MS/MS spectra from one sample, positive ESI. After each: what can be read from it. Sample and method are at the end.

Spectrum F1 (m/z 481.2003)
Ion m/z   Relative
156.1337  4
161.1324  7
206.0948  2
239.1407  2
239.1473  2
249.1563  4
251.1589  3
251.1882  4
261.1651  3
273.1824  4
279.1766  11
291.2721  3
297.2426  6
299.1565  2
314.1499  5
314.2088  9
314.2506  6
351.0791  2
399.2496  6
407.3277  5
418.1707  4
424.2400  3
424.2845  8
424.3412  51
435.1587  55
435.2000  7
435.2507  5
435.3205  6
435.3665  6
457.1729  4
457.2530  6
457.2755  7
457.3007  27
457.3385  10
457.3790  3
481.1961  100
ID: Neutral losses: C2H6O to 435.1587. By mass alone: 161.1324 C12H17+. Retention time: 1.3 min.

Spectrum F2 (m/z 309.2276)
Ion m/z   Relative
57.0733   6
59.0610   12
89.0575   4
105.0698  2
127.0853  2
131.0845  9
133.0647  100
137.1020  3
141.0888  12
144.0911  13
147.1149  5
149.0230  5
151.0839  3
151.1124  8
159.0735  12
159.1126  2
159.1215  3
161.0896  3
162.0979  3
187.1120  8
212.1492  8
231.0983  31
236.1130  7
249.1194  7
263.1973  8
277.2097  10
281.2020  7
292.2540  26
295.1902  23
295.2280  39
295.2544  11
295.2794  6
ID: By mass alone: 59.0610 C2H7N2+. Retention time: 1.3 min.

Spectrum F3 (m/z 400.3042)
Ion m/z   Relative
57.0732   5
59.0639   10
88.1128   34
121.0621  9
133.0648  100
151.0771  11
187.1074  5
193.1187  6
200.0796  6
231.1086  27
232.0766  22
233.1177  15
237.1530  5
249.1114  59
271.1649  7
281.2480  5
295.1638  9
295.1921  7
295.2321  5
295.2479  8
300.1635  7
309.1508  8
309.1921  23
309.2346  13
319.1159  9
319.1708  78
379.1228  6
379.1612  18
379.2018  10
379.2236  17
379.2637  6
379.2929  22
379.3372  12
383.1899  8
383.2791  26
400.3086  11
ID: Neutral losses: NH3 to 383.2791. By mass alone: 88.1128 C5H14N+. Retention time: 1.3 min.

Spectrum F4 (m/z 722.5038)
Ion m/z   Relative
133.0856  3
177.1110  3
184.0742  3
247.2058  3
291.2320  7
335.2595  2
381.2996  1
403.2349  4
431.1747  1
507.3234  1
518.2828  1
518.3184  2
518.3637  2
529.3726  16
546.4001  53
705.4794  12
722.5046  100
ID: Best ion formula, uncertain: C37H72NO12+. Estimated probability 0.78. Retention time: 1.4 min.

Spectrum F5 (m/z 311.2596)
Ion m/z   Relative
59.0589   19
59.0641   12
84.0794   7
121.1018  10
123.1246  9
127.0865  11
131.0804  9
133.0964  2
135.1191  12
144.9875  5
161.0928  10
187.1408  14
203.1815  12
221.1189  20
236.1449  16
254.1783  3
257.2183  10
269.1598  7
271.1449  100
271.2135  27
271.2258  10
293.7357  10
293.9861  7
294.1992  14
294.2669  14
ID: Best ion formula, uncertain: C19H35O3+. A better scan would help confirm this. Much of the strong signal is not assigned to this ion. Retention time: 1.4 min.

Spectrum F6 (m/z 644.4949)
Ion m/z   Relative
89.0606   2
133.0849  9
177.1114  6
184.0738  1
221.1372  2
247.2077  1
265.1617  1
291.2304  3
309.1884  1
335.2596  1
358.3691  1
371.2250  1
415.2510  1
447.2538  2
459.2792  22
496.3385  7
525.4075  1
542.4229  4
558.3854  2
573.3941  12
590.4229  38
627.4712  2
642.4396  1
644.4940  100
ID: C32H70NO11+; most likely C32H66O11 as [M+NH4]+. No structure assigned. Retention time: 1.4 min.

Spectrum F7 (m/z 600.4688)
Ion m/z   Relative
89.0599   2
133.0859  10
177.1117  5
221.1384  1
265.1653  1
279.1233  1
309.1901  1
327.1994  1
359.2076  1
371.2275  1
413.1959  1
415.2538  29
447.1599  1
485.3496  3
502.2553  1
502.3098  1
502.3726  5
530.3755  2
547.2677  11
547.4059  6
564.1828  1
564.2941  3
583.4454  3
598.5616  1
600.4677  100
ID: Tentatively Polidocanol, CCCCCCCCCCCCOCCOCCOCCOCCOCCOCCOCCOCCOCCO or a related isomer (C30H62O10, [M+NH4]+). Class: Organooxygen compounds. Estimated probability 0.67. Retention time: 1.4 min.
Candidates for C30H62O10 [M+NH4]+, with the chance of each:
Polidocanol, CCCCCCCCCCCCOCCOCCOCCOCCOCCOCCOCCOCCOCCO: 67%
not listed: 33%

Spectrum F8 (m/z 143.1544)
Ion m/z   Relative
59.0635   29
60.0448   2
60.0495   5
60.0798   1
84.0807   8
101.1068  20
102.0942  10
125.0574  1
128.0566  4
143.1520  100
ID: Neutral losses: C3H6 to 101.1068, C3H9N to 84.0807. By mass alone: 101.1068 C5H13N2+, 84.0807 C5H10N+. Possible markers: 84.0807 (lysine or pipecolate immonium). Retention time: 1.4 min.

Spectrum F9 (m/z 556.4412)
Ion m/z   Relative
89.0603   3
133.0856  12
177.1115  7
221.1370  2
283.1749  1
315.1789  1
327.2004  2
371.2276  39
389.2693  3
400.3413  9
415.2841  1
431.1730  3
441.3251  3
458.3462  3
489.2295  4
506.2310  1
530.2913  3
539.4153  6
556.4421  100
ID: Tentatively Octaethylene glycol monododecyl ether, CCCCCCCCCCCCOCCOCCOCCOCCOCCOCCOCCOCCO or a related isomer (C28H58O9, [M+NH4]+). Class: Organooxygen compounds. Estimated probability 0.69. Retention time: 1.5 min.
Candidates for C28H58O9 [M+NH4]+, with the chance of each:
Octaethylene glycol monododecyl ether, CCCCCCCCCCCCOCCOCCOCCOCCOCCOCCOCCOCCO: 69%
not listed: 31%

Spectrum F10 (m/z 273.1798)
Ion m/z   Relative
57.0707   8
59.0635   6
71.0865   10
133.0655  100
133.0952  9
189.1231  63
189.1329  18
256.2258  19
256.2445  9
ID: Formula candidates: C13H25N2O4+ 0.34. By mass alone: 57.0707 C4H9+. Retention time: 1.5 min.

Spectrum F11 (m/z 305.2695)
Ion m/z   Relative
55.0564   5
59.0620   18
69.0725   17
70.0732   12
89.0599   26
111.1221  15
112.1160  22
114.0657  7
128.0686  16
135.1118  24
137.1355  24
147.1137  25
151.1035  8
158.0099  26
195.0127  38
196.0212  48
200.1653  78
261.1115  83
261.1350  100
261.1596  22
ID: By mass alone: 89.0599 C4H9O2+. Possible markers: 89.0599 (polyethylene glycol unit). Retention time: 1.5 min.

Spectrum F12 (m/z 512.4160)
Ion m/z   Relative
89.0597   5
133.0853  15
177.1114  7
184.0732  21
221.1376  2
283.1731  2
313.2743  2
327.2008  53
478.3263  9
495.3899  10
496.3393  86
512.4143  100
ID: C26H58NO8+; most likely C26H54O8 as [M+NH4]+. No structure assigned. Estimated probability 0.98. Retention time: 1.6 min.
Candidates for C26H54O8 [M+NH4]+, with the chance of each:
Dodecylheptaglycol, CCCCCCCCCCCCOCCOCCOCCOCCOCCOCCOCCO: 24%
CCCCCCCCCCC(C)OCCOCCOCCOCCOCCOCCOCCO (in silico): 4%
CCCCCCCC(CCCC)OCCOCCOCCOCCOCCOCCOCCO: 4%
not listed: 68%

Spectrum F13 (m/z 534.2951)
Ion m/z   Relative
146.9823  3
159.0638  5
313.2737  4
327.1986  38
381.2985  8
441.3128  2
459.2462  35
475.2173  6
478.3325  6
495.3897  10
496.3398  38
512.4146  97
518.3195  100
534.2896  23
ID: Best ion formula, uncertain: C24H50KNO7P+. This ion alone may not settle the call. Much of the strong signal is not assigned to this ion. Retention time: 1.6 min.

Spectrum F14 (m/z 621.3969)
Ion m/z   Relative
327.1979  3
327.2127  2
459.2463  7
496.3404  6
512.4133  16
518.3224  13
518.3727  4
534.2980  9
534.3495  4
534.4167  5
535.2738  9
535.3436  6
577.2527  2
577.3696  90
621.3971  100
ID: Best ion formula, uncertain: C33H58NaO9+. Estimated probability 0.65. Retention time: 1.6 min.

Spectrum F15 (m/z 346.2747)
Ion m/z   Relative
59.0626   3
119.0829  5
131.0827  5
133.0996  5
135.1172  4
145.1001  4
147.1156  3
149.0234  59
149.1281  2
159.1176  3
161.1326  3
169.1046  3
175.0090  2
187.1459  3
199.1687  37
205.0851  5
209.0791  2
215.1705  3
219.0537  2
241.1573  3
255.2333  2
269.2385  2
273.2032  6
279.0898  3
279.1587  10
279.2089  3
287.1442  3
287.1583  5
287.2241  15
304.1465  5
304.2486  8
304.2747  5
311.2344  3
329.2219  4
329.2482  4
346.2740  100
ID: Best ion formula, uncertain: C22H36NO2+. Retention time: 1.6 min.

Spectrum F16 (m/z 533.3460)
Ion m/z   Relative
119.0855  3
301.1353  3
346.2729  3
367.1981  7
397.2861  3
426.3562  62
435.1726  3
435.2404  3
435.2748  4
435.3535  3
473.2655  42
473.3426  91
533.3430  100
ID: Best ion formula, uncertain: C26H54KO8+. This ion alone may not settle the call. Retention time: 1.6 min.

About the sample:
Organism or sample type: Mus musculus
Genotype: Abca1/Abcg1 double knockout, rod specific
Time: 1 year old
Material: retinal tissue
Dataset: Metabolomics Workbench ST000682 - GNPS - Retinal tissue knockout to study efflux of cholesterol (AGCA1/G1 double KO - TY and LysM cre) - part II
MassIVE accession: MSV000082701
